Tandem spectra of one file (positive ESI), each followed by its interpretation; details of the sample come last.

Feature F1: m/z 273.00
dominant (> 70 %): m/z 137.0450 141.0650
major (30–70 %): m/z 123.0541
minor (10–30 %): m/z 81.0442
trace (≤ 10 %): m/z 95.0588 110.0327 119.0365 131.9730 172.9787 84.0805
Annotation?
Likely inorganic or metal-containing ion. A better scan would help confirm this. Estimated probability 0.78. Retention 91 s.

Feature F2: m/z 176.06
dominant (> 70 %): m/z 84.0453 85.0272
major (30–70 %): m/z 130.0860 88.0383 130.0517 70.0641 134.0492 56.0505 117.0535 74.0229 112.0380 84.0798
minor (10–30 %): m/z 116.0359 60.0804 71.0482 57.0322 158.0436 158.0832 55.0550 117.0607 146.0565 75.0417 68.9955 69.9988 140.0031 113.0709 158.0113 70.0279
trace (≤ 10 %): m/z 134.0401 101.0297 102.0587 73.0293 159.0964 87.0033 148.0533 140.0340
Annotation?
Likely inorganic or metal-containing ion. A better scan would help confirm this. Estimated probability 0.78. Retention 91 s.

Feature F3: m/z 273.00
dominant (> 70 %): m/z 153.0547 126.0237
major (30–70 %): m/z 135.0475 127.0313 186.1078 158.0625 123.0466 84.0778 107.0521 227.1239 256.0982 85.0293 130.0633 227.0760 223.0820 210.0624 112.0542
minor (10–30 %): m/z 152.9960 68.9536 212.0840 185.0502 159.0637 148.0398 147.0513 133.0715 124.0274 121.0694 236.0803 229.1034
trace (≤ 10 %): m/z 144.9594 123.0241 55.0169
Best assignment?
Likely inorganic or metal-containing ion. A better scan would help confirm this. Estimated probability 0.78. Retention 150 s.

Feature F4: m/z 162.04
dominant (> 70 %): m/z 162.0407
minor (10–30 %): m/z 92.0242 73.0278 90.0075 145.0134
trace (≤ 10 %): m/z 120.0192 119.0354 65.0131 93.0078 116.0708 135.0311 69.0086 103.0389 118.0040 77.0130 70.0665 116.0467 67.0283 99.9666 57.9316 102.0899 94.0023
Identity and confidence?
Fragments with one fitting formula: 145.0134 C5H5O5+, 119.0354 C5H3N4+, 103.0389 C4H7O3+, 92.0242 C4H2N3+, 69.0086 C2HN2O+. No formula scored well. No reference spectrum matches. Retention 197 s.

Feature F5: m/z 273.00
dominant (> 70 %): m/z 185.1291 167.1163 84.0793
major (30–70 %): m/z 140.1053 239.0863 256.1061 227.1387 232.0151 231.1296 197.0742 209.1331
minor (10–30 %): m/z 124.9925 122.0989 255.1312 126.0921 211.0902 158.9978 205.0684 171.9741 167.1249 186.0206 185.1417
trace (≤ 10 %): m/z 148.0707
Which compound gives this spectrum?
Likely inorganic or metal-containing ion. A better scan would help confirm this. Estimated probability 0.78. Retention 215 s.

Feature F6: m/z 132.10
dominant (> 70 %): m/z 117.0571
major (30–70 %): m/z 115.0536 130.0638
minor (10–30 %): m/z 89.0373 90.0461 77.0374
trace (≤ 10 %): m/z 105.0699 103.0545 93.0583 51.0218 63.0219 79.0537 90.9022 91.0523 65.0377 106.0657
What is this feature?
No formula scored well. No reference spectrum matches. The spectrum may be mixed. Retention 221 s.

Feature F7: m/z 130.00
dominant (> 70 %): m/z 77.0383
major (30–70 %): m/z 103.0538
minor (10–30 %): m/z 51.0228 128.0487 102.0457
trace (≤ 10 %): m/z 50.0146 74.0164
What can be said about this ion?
Likely inorganic or metal-containing ion. A better scan would help confirm this. Estimated probability 0.78. Retention 222 s.

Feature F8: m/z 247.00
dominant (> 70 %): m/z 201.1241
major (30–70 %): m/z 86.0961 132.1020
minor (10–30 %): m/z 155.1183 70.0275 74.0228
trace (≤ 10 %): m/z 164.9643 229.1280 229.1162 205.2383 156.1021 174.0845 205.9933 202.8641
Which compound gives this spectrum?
Likely inorganic or metal-containing ion. A better scan would help confirm this. Estimated probability 0.78. Retention 241 s.

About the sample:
Species: Mus musculus
Acquired on: ABI Sciex 5600 TripleTOF
Study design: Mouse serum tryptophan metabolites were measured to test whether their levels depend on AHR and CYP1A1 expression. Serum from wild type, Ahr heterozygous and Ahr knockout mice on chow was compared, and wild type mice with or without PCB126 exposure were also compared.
Sample metadata: material: serum; genotype: Ahr heterozygous (Ahr+/-); treatment: none (chow diet); chromatography: Reversed phase; ACQUITY UPLC BEH C18 (100 x 2.1mm,1.7um)
Data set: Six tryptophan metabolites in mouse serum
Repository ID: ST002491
